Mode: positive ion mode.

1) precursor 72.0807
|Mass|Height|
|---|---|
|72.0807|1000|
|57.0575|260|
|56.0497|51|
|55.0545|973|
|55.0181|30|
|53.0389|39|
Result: The ion is C4H10N+. (p = 1.00). tR 2.5 min.
Peaks: m/z 55.0545 C4H7+ loss of NH3; m/z 56.0497 C3H6N+ loss of CH4; m/z 72.0807 precursor

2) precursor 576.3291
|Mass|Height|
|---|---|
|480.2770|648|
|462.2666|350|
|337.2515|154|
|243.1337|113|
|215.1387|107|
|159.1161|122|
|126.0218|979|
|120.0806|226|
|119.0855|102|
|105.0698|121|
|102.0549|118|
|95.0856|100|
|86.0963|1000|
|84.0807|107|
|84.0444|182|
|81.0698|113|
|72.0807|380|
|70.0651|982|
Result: Tentatively the lipid LPC 20:4;O2 (C28H50NO9P, [M+H]+). A better scan would help confirm this. (p = 0.52). tR 2.5 min.
Peaks: m/z 70.0651 C4H8N+; m/z 72.0807 C4H10N+; m/z 81.0698 C6H9+; m/z 84.0444 C4H6NO+; m/z 84.0807 C5H10N+; m/z 86.0963 C5H12N+; m/z 95.0856 C7H11+; m/z 102.0549 C4H8NO2+; m/z 105.0698 C8H9+; m/z 119.0855 C9H11+; m/z 120.0806 C8H10N+; m/z 159.1161 C12H15+

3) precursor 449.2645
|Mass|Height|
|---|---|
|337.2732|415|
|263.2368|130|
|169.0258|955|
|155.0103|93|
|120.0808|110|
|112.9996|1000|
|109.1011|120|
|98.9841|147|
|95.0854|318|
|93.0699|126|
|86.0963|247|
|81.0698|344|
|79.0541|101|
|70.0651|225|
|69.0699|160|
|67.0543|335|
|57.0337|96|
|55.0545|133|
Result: Fragments with one fitting formula: 120.0808 C8H10N+, 109.1011 C8H13+, 95.0854 C7H11+, 93.0699 C7H9+, 86.0963 C5H12N+, 81.0698 C6H9+, 79.0541 C6H7+, 70.0651 C4H8N+, 69.0699 C5H9+, 67.0543 C5H7+, 57.0337 C3H5O+, 55.0545 C4H7+. Possible markers: 86.0963 (leucine or isoleucine immonium), 70.0651 (proline immonium). tR 2.7 min.

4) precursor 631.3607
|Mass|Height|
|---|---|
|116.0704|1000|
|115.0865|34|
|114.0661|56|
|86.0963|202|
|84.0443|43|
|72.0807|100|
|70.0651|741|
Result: Fragments with one fitting formula: 116.0704 C5H10NO2+, 114.0661 C4H8N3O+, 86.0963 C5H12N+, 72.0807 C4H10N+, 70.0651 C4H8N+. Possible markers: 86.0963 (leucine or isoleucine immonium), 70.0651 (proline immonium). tR 2.5 min.

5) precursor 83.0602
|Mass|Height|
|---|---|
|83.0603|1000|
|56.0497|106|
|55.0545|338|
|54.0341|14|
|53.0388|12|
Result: Ion C4H7N2+, likely [M+H]+ of C4H6N2; structure open. tR 2.5 min.

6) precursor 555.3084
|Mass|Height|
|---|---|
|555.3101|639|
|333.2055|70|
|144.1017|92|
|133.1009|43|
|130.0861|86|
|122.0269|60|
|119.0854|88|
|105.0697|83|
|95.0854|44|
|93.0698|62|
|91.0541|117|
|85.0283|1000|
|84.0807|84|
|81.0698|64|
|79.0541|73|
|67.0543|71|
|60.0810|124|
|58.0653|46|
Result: Ranked ion formulas (unconfirmed): C28H47N2O7S+ (score 0.73, explains 97%). If C28H47N2O7S+: main product ions: 333.2055 C20H29O4+, 144.1017 C7H14NO2+, 133.1009 C10H13+, 130.0861 C6H12NO2+, 122.0269 C3H8NO2S+, 119.0854 C9H11+, 105.0697 C8H9+, 95.0854 C7H11+, 93.0698 C7H9+, 91.0541 C7H7+, 85.0283 C4H5O2+, 84.0807 C5H10N+, 81.0698 C6H9+, 79.0541 C6H7+, 67.0543 C5H7+, 60.0810 C3H10N+, 58.0653 C3H8N+. tR 2.7 min.

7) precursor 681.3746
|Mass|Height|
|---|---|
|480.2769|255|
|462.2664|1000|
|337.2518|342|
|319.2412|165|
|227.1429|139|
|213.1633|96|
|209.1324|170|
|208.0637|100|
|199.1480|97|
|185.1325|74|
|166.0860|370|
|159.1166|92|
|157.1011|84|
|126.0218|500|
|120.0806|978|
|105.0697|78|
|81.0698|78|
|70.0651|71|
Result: Fragments with one fitting formula: 159.1166 C12H15+, 157.1011 C12H13+, 120.0806 C8H10N+, 105.0697 C8H9+, 81.0698 C6H9+, 70.0651 C4H8N+. Possible markers: 120.0806 (phenylalanine immonium). tR 2.6 min.

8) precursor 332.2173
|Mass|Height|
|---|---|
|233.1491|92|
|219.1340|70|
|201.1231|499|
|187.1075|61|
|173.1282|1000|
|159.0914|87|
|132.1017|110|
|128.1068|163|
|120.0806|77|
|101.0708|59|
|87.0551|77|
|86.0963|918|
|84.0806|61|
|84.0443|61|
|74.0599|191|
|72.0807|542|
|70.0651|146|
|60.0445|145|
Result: Ion C15H30N3O5+, likely [M+H]+ of C15H29N3O5; structure open. (p = 0.96). tR 2.5 min.
Possible structures for C15H29N3O5 [M+H]+ (probability): Thr-Val-Leu, CC(C)CC(NC(=O)C(NC(=O)C(N)C(C)O)C(C)C)C(=O)O (0.20); Thr-Val-Ile, CCC(C)C(NC(=O)C(NC(=O)C(N)C(C)O)C(C)C)C(=O)O (0.14); none of these (0.66)
Peaks: m/z 60.0445 C2H6NO+; m/z 70.0651 C4H8N+; m/z 72.0807 C4H10N+; m/z 74.0599 C3H8NO+; m/z 84.0443 C4H6NO+; m/z 84.0806 C5H10N+; m/z 86.0963 C5H12N+; m/z 87.0551 C3H7N2O+; m/z 101.0708 C4H9N2O+; m/z 120.0806 C8H10N+; m/z 128.1068 C7H14NO+; m/z 132.1017 C6H14NO2+; m/z 159.0914 C10H11N2+; m/z 173.1282 C8H17N2O2+; m/z 187.1075 C8H15N2O3+; m/z 201.1231 C9H17N2O3+; m/z 219.1340 C9H19N2O4+; m/z 233.1491 C10H21N2O4+ loss of C5H9NO

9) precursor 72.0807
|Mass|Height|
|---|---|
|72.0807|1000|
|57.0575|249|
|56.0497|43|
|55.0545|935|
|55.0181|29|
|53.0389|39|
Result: The ion is C4H10N+. (p = 1.00). tR 2.7 min.
Peaks: m/z 55.0545 C4H7+ loss of NH3; m/z 56.0497 C3H6N+ loss of CH4; m/z 72.0807 precursor

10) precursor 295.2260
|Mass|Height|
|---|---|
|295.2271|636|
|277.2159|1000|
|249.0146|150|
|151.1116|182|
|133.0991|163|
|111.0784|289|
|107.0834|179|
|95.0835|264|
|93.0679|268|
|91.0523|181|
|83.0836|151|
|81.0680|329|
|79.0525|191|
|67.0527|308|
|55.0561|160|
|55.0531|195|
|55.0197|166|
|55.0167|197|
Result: The ion is C18H31O3+. A better scan would help confirm this. Some main peaks are unassigned, so the spectrum may be mixed. tR 2.7 min.

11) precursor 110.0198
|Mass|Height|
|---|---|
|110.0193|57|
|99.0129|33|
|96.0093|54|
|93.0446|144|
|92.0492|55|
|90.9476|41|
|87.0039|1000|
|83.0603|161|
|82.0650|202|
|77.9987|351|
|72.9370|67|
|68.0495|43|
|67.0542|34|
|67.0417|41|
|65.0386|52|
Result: Fragments with one fitting formula: 65.0386 C5H5+. tR 2.5 min.

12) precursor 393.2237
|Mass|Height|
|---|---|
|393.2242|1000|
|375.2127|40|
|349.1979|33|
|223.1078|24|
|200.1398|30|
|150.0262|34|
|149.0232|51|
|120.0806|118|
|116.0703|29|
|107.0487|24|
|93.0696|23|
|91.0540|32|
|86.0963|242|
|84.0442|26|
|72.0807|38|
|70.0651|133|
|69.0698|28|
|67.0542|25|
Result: Ranked ion formulas (unconfirmed): C17H33N2O8+ (score 0.09, explains 84%). Losses from the precursor: H2O to 375.2127. Fragments with one fitting formula: 120.0806 C8H10N+, 116.0703 C5H10NO2+, 107.0487 C7H7O+, 93.0696 C7H9+, 91.0540 C7H7+, 86.0963 C5H12N+, 84.0442 C4H6NO+, 72.0807 C4H10N+, 70.0651 C4H8N+, 69.0698 C5H9+, 67.0542 C5H7+. Possible markers: 120.0806 (phenylalanine immonium), 86.0963 (leucine or isoleucine immonium), 70.0651 (proline immonium). tR 2.6 min.

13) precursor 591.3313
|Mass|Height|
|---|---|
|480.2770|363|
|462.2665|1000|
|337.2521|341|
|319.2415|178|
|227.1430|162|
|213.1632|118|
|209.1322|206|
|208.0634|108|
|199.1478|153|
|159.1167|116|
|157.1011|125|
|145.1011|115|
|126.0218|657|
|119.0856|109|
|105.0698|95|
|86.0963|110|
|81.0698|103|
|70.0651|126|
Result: Fragments with one fitting formula: 159.1167 C12H15+, 157.1011 C12H13+, 145.1011 C11H13+, 119.0856 C9H11+, 105.0698 C8H9+, 86.0963 C5H12N+, 81.0698 C6H9+, 70.0651 C4H8N+. tR 2.6 min.

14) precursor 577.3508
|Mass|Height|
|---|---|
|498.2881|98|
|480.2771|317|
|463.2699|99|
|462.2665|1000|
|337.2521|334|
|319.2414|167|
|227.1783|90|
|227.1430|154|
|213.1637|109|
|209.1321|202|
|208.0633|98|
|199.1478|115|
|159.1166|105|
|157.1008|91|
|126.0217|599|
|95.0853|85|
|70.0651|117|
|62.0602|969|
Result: Tentative composition C28H53N2O8S+. (p = 0.69). tR 2.6 min.
Possible structures for C28H49NO8S [M+NH4]+ (probability): CC(CCC(=O)NCCS(=O)(=O)O)C1CCC2C3C(O)CC4CC(OCCO)CCC4(C)C3CC(O)C12C (in silico) (0.12); none of these (0.88)
Peaks: m/z 62.0602 C2H8NO+; m/z 70.0651 C4H8N+; m/z 95.0853 C7H11+; m/z 126.0217 C2H8NO3S+; m/z 157.1008 C12H13+; m/z 159.1166 C12H15+; m/z 199.1478 C15H19+; m/z 208.0633 C7H14NO4S+; m/z 213.1637 C16H21+; m/z 227.1430 C16H19O+; m/z 227.1783 C17H23+; m/z 319.2414 C16H35N2O2S+; m/z 337.2521 C16H37N2O3S+; m/z 462.2665 C26H40NO4S+; m/z 480.2771 C26H42NO5S+ loss of C2H11NO3; m/z 498.2881 C26H44NO6S+ loss of C2H9NO2

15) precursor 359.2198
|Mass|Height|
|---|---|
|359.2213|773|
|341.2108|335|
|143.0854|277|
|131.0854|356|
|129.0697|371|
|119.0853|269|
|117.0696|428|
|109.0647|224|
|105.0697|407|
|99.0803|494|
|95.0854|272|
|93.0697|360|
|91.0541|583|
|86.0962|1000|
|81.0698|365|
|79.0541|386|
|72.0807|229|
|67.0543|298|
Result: Ranked ion formulas (unconfirmed): C17H32ClN4O2+ (score 0.24, explains 100%). Fragments with one fitting formula: 143.0854 C11H11+, 131.0854 C10H11+, 129.0697 C10H9+, 119.0853 C9H11+, 117.0696 C9H9+, 109.0647 C7H9O+, 105.0697 C8H9+, 99.0803 C6H11O+, 95.0854 C7H11+, 93.0697 C7H9+, 91.0541 C7H7+, 86.0962 C5H12N+, 81.0698 C6H9+, 79.0541 C6H7+, 72.0807 C4H10N+, 67.0543 C5H7+. Possible markers: 91.0541 (benzyl or tropylium), 86.0962 (leucine or isoleucine immonium). tR 2.6 min.

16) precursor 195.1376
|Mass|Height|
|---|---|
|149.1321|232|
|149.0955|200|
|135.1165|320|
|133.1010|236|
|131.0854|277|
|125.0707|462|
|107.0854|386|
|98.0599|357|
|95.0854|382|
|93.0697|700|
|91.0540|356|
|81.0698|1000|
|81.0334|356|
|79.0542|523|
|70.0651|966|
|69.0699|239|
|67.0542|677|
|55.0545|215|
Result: Losses from the precursor: CH2O2 to 149.1321, C2H6O to 149.0955, C2H4O2 to 135.1165. Fragments with one fitting formula: 149.1321 C11H17+, 149.0955 C10H13O+, 135.1165 C10H15+, 133.1010 C10H13+, 125.0707 C6H9N2O+, 107.0854 C8H11+, 95.0854 C7H11+, 93.0697 C7H9+, 91.0540 C7H7+, 81.0698 C6H9+, 81.0334 C5H5O+, 79.0542 C6H7+, 69.0699 C5H9+, 67.0542 C5H7+, 55.0545 C4H7+. Possible markers: 91.0540 (benzyl or tropylium). tR 2.6 min.

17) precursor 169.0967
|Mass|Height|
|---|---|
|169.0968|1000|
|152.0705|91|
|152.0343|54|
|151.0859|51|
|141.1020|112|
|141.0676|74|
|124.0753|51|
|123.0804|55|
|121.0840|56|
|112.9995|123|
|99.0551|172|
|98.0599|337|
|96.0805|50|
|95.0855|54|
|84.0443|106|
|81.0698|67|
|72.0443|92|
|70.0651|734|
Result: [M+H]+ of C8H12N2O2; best candidate, uncertain: Cyclo(-Ala-Pro), CC1N=C(O)C2CCCN2C1=O. (p = 0.63). tR 2.6 min.
Possible structures for C8H12N2O2 [M+H]+ (probability): Cyclo(-Ala-Pro), CC1N=C(O)C2CCCN2C1=O (0.63); 3-methyl-6-prop-2-enylpiperazine-2,5-dione, C=CCC1NC(=O)C(C)NC1=O (0.03); none of these (0.34)
Peaks: m/z 70.0651 C4H8N+ loss of C4H5NO2; m/z 72.0443 C3H6NO+ loss of C5H7NO; m/z 81.0698 C6H9+ loss of C2H4N2O2; m/z 84.0443 C4H6NO+ loss of C4H7NO; m/z 95.0855 C7H11+ loss of CH2N2O2; m/z 96.0805 C6H10N+ loss of C2H3NO2; m/z 98.0599 C5H8NO+ loss of C3H5NO; m/z 99.0551 C4H7N2O+ loss of C4H6O; m/z 124.0753 C7H10NO+ loss of CH3NO; m/z 141.1020 C7H13N2O+ loss of CO; m/z 151.0859 C8H11N2O+ loss of H2O; m/z 152.0705 C8H10NO2+ loss of NH3; m/z 169.0968 precursor

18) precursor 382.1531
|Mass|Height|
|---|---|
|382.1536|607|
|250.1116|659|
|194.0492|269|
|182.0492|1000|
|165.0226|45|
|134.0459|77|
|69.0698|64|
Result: [M+H]+ of C16H23N5O4S, probably CSc1nc(NCC=C(C)C)c2ncn(C3OC(CO)C(O)C3O)c2n1. (p = 0.78). tR 2.6 min.
Possible structures for C16H23N5O4S [M+H]+ (probability): CSc1nc(NCC=C(C)C)c2ncn(C3OC(CO)C(O)C3O)c2n1 (0.78); none of these (0.22)
Peaks: m/z 69.0698 C5H9+ (*CC=C(C)C); m/z 134.0459 C5H4N5+; m/z 165.0226 C6H5N4S+; m/z 182.0492 C6H8N5S+; m/z 194.0492 C7H8N5S+; m/z 250.1116 C11H16N5S+ (*n1cnc2c(NCC=C(C)C)nc(SC)nc21); m/z 382.1536 precursor

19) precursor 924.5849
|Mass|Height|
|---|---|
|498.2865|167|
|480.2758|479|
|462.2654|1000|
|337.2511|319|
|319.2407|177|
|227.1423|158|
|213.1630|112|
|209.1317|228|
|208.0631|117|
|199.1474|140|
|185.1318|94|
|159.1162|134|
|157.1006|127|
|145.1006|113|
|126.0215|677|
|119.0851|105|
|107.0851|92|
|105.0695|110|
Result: Fragments with one fitting formula: 159.1162 C12H15+, 157.1006 C12H13+, 145.1006 C11H13+, 119.0851 C9H11+, 107.0851 C8H11+, 105.0695 C8H9+. tR 2.7 min.

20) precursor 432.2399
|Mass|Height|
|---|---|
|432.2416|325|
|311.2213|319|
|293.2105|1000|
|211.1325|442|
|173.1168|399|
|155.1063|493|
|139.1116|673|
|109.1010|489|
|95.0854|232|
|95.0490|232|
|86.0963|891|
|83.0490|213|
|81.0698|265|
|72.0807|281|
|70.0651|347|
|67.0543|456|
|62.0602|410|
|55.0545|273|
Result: Tentative composition C21H38NO6S+. Another ion of the same compound would help confirm this. (p = 0.71). tR 2.6 min.
Peaks: m/z 55.0545 C4H7+; m/z 62.0602 C2H8NO+; m/z 67.0543 C5H7+; m/z 70.0651 C4H8N+; m/z 72.0807 C4H10N+; m/z 81.0698 C6H9+; m/z 83.0490 C5H7O+; m/z 86.0963 C5H12N+; m/z 95.0490 C6H7O+; m/z 95.0854 C7H11+; m/z 109.1010 C8H13+; m/z 139.1116 C9H15O+; m/z 155.1063 C9H15O2+; m/z 173.1168 C9H17O3+; m/z 211.1325 C12H19O3+; m/z 293.2105 C18H29O3+; m/z 311.2213 C18H31O4+; m/z 432.2416 precursor

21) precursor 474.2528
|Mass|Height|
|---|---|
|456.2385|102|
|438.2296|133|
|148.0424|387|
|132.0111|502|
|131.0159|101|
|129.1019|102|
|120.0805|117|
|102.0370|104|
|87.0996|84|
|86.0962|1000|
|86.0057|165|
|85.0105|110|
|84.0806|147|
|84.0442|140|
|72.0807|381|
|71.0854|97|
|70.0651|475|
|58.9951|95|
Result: Ion C23H40NO7S+, likely [M+H]+ of C23H39NO7S; structure open. (p = 0.70). tR 2.5 min.
Peaks: m/z 58.9951 C2H3S+; m/z 70.0651 C4H8N+; m/z 71.0854 C5H11+; m/z 72.0807 C4H10N+; m/z 84.0442 C4H6NO+; m/z 84.0806 C5H10N+; m/z 85.0105 C4H5S+; m/z 86.0057 C3H4NS+; m/z 86.0962 C5H12N+; m/z 102.0370 C4H8NS+; m/z 120.0805 C8H10N+; m/z 131.0159 C5H7O2S+; m/z 132.0111 C4H6NO2S+; m/z 148.0424 C5H10NO2S+; m/z 438.2296 C23H36NO5S+ loss of 2 H2O

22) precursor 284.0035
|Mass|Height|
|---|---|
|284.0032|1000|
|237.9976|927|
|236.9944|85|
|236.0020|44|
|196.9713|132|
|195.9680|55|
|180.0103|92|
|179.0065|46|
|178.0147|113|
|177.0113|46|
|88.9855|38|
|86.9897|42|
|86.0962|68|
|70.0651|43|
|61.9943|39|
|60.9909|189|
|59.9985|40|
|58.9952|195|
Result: Losses from the precursor: CH2O2 to 237.9976. tR 2.4 min.

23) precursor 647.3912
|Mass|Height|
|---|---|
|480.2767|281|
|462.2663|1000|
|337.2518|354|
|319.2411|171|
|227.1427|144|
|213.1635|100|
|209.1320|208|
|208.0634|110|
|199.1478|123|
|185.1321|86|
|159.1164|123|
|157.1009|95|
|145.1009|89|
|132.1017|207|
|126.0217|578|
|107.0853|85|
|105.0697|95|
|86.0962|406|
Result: Fragments with one fitting formula: 159.1164 C12H15+, 157.1009 C12H13+, 145.1009 C11H13+, 132.1017 C6H14NO2+, 107.0853 C8H11+, 105.0697 C8H9+, 86.0962 C5H12N+. Possible markers: 86.0962 (leucine or isoleucine immonium). tR 2.7 min.

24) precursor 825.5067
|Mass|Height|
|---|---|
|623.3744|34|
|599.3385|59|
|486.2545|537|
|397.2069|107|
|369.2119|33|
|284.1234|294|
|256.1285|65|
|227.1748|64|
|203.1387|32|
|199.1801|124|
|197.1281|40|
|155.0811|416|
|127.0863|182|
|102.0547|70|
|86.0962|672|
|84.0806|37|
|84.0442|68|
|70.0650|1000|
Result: Tentative composition C39H69N8O11+. (p = 0.77). tR 2.4 min.
Peaks: m/z 70.0650 C4H8N+; m/z 84.0442 C4H6NO+; m/z 86.0962 C5H12N+; m/z 102.0547 C4H8NO2+; m/z 127.0863 C6H11N2O+; m/z 155.0811 C7H11N2O2+; m/z 197.1281 C10H17N2O2+; m/z 199.1801 C11H23N2O+; m/z 227.1748 C12H23N2O2+; m/z 256.1285 C11H18N3O4+; m/z 284.1234 C12H18N3O5+; m/z 486.2545 C21H36N5O8+; m/z 599.3385 C27H47N6O9+

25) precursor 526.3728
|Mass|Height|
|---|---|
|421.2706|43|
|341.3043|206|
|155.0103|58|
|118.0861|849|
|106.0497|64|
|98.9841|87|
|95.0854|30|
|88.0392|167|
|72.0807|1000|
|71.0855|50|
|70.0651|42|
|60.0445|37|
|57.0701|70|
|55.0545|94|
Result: Ranked ion formulas (unconfirmed): C29H52NO7+ (score 0.77, explains 88%). If C29H52NO7+: peaks explained: 341.3043 C21H41O3+, 118.0861 C5H12NO2+, 106.0497 C3H8NO3+, 88.0392 C3H6NO2+, 72.0807 C4H10N+, 71.0855 C5H11+, 70.0651 C4H8N+, 57.0701 C4H9+, 55.0545 C4H7+. tR 2.7 min.

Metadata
Sample origin: Mus musculus
Instrument: Q Exactive
Sample: material: small intestine tissue; treatment: Trypanosoma cruzi infection; time: 12 days post infection; setting: duodenum; health: Chagas disease; method: C8 reverse phase, positive mode, Q Exactive ddMS2; distance from anus: 50 cm
Study: Mice GIMap Small-Intestine Positive
